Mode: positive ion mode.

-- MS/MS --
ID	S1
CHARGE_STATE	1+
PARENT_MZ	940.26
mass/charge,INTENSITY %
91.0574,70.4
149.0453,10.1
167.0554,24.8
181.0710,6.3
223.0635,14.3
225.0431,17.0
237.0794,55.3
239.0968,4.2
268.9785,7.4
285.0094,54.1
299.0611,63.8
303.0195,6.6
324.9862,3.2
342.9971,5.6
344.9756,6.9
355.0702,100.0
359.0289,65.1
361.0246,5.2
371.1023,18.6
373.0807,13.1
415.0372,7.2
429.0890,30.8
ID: Reads as siloxane background ion. tR 737 s.

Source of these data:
Source given for the study: environmental samples
MS platform: Q Exactive
Material: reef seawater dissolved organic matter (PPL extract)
Setting: coral reef, Moorea
Extract: solid-phase extraction (PPL)
Project: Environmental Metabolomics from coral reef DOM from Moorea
